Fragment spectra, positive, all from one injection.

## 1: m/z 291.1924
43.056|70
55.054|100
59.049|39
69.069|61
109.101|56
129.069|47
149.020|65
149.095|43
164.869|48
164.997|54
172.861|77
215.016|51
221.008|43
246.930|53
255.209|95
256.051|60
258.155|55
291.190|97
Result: By mass alone: 109.101 C8H13+, 69.069 C5H9+, 59.049 C3H7O+, 55.054 C4H7+.

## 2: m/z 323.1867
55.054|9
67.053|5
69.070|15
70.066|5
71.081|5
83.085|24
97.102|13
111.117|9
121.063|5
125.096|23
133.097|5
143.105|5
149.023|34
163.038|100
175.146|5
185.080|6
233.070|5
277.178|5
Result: Tentative composition C18H27O5+.
Peak assignments: m/z 277.178 C17H25O3+ (CH2O2 lost); m/z 185.080 C9H13O4+; m/z 163.038 C9H7O3+; m/z 149.023 C8H5O3+; m/z 125.096 C8H13O+; m/z 111.117 C8H15+; m/z 97.102 C7H13+; m/z 83.085 C6H11+; m/z 69.070 C5H9+; m/z 67.053 C5H7+; m/z 55.054 C4H7+

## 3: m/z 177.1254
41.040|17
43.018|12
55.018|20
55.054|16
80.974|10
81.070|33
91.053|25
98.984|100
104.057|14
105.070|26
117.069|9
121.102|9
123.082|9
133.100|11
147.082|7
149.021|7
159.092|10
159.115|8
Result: Tentative composition C10H18NaO+.

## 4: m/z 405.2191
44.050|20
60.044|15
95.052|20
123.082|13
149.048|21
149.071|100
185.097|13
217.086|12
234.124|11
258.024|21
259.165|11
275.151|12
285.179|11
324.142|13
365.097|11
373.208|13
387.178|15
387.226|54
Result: By mass alone: 60.044 C2H6NO+, 44.050 C2H6N+.

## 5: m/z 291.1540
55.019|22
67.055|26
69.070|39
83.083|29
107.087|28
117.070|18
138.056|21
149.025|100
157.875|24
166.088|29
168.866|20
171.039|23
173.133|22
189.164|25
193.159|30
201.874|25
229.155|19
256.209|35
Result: Tentative composition C12H23N2O6+. The call may need more than this one scan.

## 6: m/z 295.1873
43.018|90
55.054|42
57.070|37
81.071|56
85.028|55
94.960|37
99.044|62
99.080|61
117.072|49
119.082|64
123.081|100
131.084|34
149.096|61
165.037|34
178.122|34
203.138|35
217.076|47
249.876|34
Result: By mass alone: 57.070 C4H9+, 55.054 C4H7+, 43.018 C2H3O+.

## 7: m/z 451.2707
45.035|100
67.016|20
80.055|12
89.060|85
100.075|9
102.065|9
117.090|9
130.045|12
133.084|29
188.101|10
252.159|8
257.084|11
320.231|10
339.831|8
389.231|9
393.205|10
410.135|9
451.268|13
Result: By mass alone: 102.065 C3H8N3O+, 89.060 C4H9O2+.

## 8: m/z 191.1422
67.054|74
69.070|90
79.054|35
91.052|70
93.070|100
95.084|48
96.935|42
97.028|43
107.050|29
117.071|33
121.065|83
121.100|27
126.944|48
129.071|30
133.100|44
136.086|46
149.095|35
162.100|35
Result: Tentative composition C13H19O+.
Peak assignments: m/z 149.095 C10H13O+ (C3H6 lost); m/z 133.100 C10H13+ (C3H6O lost); m/z 121.100 C9H13+ (C4H6O lost); m/z 121.065 C8H9O+ (C5H10 lost); m/z 107.050 C7H7O+ (C6H12 lost); m/z 93.070 C7H9+ (C6H10O lost); m/z 79.054 C6H7+; m/z 69.070 C5H9+; m/z 67.054 C5H7+

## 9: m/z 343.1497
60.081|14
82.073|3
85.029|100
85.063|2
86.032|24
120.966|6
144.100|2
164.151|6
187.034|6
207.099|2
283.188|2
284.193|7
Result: Tentative composition C15H23N2O7+.
Peak assignments: m/z 187.034 C6H7N2O5+; m/z 85.029 C4H5O2+; m/z 60.081 C3H10N+

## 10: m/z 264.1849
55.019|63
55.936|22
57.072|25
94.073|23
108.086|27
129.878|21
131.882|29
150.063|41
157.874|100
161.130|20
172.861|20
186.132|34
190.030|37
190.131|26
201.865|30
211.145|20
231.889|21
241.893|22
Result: No annotation.

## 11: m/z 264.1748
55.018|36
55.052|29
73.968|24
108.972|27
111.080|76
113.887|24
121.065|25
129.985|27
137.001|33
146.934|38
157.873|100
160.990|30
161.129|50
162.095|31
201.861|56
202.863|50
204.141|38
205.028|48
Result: By mass alone: 55.018 C3H3O+.

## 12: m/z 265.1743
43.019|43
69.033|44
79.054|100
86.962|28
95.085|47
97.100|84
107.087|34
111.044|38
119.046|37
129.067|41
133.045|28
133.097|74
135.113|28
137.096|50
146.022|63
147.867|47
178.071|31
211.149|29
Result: By mass alone: 107.087 C8H11+, 97.100 C7H13+, 95.085 C7H11+, 79.054 C6H7+, 43.019 C2H3O+.

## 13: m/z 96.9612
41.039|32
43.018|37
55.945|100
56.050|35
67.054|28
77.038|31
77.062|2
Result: Likely inorganic or metal-containing ion.

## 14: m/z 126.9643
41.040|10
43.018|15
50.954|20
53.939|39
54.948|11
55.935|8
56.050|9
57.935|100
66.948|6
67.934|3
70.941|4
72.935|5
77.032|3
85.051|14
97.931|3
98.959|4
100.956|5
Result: Likely inorganic or metal-containing ion.

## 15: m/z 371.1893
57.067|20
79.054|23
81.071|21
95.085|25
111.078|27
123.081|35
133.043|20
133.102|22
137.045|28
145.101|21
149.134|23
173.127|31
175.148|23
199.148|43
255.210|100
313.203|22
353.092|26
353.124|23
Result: By mass alone: 145.101 C11H13+, 123.081 C8H11O+, 95.085 C7H11+, 81.071 C6H9+, 79.054 C6H7+.

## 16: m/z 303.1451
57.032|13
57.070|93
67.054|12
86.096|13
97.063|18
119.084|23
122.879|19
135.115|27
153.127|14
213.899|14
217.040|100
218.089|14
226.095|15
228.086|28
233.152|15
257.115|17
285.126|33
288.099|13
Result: By mass alone: 86.096 C5H12N+, 67.054 C5H7+, 57.070 C4H9+, 57.032 C3H5O+.

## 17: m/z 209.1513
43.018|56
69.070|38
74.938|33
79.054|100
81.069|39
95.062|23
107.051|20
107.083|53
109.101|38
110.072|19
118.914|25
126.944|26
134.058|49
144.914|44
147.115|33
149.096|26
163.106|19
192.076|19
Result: By mass alone: 81.069 C6H9+, 69.070 C5H9+, 43.018 C2H3O+.

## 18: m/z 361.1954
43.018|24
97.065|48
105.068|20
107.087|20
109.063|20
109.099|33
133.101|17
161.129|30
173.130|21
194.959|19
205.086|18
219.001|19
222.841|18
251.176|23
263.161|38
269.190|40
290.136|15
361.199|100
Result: By mass alone: 133.101 C10H13+, 97.065 C6H9O+, 43.018 C2H3O+.

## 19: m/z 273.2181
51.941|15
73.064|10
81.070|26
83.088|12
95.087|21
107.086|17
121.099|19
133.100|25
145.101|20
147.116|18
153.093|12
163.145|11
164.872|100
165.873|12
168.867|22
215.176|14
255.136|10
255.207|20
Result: Neutral losses: H2O to 255.207. By mass alone: 107.086 C8H11+, 81.070 C6H9+.

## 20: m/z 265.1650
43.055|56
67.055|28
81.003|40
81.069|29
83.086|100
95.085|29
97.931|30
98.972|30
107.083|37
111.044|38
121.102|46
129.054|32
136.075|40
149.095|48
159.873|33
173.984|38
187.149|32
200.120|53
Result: By mass alone: 95.085 C7H11+, 83.086 C6H11+, 43.055 C3H7+.

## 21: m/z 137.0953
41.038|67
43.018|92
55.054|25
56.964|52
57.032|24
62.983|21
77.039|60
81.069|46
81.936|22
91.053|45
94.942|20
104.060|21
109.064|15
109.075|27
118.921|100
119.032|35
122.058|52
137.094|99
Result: Neutral losses: C2H4 to 109.064, C2H6O to 91.053. By mass alone: 77.039 C6H5+, 55.054 C4H7+, 43.018 C2H3O+, 41.038 C3H5+.

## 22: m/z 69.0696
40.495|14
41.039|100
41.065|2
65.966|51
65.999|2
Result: Tentative composition C5H9+.
Peak assignments: m/z 41.039 C3H5+ (C2H4 lost)

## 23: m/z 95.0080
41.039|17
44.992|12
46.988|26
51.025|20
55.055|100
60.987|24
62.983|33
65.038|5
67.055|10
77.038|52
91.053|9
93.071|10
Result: Neutral losses: CH4O to 62.983.

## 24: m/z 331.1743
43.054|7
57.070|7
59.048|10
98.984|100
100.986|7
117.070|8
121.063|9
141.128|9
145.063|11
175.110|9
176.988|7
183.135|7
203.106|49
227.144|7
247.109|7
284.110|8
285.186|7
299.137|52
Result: By mass alone: 141.128 C9H17O+, 117.070 C9H9+, 57.070 C4H9+, 43.054 C3H7+.

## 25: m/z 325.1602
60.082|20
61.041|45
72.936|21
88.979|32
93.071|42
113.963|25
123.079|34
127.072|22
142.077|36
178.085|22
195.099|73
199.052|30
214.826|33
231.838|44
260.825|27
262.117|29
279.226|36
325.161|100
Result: By mass alone: 60.082 C3H10N+.

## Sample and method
Organism or sample type: Homo sapiens
MS platform: 6545 Q-TOF LC/MS
Project: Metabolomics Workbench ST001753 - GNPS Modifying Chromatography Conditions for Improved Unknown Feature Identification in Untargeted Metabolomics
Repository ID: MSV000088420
